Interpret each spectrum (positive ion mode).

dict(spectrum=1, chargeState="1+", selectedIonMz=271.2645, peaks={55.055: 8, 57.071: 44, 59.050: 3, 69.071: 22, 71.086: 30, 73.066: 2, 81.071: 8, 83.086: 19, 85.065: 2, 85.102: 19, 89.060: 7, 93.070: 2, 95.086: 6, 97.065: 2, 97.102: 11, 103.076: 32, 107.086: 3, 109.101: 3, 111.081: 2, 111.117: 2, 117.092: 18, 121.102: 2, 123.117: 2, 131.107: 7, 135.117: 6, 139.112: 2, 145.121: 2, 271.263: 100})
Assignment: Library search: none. Formula: undetermined. Small ions: 131.107 C7H15O2+, 117.092 C6H13O2+, 111.117 C8H15+, 103.076 C5H11O2+, 97.102 C7H13+, 89.060 C4H9O2+, 85.102 C6H13+, 83.086 C6H11+, 71.086 C5H11+. Possible markers: 89.060 (polyethylene glycol unit). RT 37.7 min.

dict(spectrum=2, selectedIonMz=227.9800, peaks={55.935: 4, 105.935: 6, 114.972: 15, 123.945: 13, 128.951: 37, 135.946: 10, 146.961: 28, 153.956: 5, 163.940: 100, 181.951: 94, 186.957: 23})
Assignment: Reads as inorganic or metal-containing ion. Confidence 0.80. RT 37.7 min.

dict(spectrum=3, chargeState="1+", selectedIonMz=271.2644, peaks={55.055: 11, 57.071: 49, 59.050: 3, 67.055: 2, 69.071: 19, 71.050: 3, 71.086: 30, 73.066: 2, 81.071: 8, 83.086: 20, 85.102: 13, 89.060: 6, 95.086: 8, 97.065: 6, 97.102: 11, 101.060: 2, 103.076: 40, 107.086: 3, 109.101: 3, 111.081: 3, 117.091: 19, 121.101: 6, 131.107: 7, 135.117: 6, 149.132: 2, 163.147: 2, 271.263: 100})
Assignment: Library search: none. Formula: undetermined. Small ions: 117.091 C6H13O2+, 103.076 C5H11O2+, 97.102 C7H13+, 89.060 C4H9O2+, 85.102 C6H13+, 83.086 C6H11+, 71.086 C5H11+, 71.050 C4H7O+. RT 37.7 min.

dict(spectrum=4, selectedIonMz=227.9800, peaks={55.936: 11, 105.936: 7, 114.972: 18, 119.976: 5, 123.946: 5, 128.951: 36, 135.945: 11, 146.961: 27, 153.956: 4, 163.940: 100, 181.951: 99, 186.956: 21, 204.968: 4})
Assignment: Reads as inorganic or metal-containing ion. Confidence 0.80. RT 37.7 min.

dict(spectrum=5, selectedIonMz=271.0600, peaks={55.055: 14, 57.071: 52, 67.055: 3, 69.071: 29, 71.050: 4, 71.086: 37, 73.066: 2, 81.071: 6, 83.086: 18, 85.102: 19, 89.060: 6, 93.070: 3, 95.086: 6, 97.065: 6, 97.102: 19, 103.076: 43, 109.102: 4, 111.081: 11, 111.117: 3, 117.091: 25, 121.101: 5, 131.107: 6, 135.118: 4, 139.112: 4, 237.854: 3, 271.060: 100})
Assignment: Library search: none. Formula: undetermined. Small ions: 131.107 C7H15O2+, 117.091 C6H13O2+, 111.081 C7H11O+, 103.076 C5H11O2+, 97.065 C6H9O+, 93.070 C7H9+, 89.060 C4H9O2+, 85.102 C6H13+, 83.086 C6H11+, 81.071 C6H9+, 71.086 C5H11+, 69.071 C5H9+. RT 37.8 min.

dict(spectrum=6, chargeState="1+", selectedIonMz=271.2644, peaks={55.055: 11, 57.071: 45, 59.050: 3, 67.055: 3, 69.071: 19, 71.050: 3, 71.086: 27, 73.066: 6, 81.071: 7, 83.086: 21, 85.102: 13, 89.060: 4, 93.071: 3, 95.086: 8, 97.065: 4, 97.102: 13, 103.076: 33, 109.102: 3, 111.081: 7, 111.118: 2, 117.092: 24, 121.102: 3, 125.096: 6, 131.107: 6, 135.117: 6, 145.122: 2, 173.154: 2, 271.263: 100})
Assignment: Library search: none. Formula: undetermined. Small ions: 117.092 C6H13O2+, 111.118 C8H15+, 103.076 C5H11O2+, 97.102 C7H13+, 89.060 C4H9O2+, 85.102 C6H13+, 83.086 C6H11+, 73.066 C4H9O+, 71.086 C5H11+, 69.071 C5H9+, 67.055 C5H7+. RT 37.7 min.

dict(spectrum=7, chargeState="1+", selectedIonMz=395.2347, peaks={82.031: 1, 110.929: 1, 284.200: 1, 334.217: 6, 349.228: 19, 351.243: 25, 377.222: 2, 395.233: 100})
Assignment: Ion formula probably C24H31N2O3+. A better scan would help confirm this. RT 37.7 min.

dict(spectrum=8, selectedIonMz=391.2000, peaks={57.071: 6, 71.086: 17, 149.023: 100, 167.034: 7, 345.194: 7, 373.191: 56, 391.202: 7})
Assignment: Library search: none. Formula: undetermined. Neutral losses: H2O to 373.191. Small ions: 71.086 C5H11+. RT 37.7 min.

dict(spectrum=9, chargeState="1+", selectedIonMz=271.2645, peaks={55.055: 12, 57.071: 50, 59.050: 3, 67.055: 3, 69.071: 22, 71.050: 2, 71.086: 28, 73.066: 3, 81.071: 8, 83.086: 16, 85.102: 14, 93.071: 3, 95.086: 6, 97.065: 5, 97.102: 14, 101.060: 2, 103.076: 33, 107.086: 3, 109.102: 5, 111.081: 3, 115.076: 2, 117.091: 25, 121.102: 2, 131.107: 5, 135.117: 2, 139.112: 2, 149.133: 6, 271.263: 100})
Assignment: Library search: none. Formula: undetermined. Small ions: 117.091 C6H13O2+, 103.076 C5H11O2+, 97.102 C7H13+, 85.102 C6H13+, 83.086 C6H11+, 73.066 C4H9O+, 71.086 C5H11+, 69.071 C5H9+. RT 37.7 min.

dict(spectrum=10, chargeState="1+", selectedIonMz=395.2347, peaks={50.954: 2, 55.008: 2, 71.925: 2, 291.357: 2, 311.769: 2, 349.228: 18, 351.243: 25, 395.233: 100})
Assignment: Ion formula probably C24H31N2O3+. A better scan would help confirm this. RT 37.7 min.

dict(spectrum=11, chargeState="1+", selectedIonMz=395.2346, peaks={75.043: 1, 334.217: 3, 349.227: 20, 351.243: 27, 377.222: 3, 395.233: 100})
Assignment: Ion formula probably C24H31N2O3+. A better scan would help confirm this. RT 37.7 min.

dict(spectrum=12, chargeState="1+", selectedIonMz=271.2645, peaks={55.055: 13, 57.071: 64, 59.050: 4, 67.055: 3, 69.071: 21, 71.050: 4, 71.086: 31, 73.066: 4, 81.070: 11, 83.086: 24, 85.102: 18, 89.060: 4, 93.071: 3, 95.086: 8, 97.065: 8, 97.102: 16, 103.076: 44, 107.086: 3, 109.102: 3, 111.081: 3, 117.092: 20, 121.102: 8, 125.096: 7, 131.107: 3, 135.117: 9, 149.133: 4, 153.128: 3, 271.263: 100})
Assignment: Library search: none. Formula: undetermined. Small ions: 117.092 C6H13O2+, 103.076 C5H11O2+, 97.102 C7H13+, 89.060 C4H9O2+, 85.102 C6H13+, 83.086 C6H11+, 73.066 C4H9O+, 71.086 C5H11+, 71.050 C4H7O+. RT 37.8 min.

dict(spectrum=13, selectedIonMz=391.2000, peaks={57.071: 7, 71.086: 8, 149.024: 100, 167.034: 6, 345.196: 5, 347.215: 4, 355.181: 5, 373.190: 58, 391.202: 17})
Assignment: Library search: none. Formula: undetermined. Neutral losses: H2O to 373.190. Small ions: 71.086 C5H11+. RT 37.8 min.

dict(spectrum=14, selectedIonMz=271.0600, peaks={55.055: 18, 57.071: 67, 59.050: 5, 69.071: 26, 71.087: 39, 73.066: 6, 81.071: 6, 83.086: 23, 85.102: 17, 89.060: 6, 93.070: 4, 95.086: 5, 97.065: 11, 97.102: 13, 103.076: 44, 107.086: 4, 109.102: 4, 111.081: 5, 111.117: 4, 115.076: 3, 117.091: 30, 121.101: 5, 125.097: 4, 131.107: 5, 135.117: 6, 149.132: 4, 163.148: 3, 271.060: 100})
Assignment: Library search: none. Formula: undetermined. Small ions: 131.107 C7H15O2+, 117.091 C6H13O2+, 111.081 C7H11O+, 103.076 C5H11O2+, 97.065 C6H9O+, 93.070 C7H9+, 89.060 C4H9O2+, 85.102 C6H13+, 83.086 C6H11+, 81.071 C6H9+, 73.066 C4H9O+, 69.071 C5H9+. RT 37.8 min.

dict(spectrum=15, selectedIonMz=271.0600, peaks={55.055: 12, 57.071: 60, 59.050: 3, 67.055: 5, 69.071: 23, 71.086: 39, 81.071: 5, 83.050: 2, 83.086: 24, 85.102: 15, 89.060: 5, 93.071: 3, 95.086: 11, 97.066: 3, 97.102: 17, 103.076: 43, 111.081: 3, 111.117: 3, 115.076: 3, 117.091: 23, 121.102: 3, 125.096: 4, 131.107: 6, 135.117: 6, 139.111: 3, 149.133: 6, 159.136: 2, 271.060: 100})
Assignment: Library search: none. Formula: undetermined. Small ions: 117.091 C6H13O2+, 111.081 C7H11O+, 103.076 C5H11O2+, 97.066 C6H9O+, 89.060 C4H9O2+, 85.102 C6H13+, 83.086 C6H11+, 71.086 C5H11+, 67.055 C5H7+, 59.050 C3H7O+. RT 37.7 min.

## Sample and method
Sample origin: Streptomyces coelicolor
Acquired on: Diones UltiMate 3000
Preparation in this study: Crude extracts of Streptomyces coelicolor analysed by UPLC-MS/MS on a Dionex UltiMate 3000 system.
Title: Streptomyces data August 2019
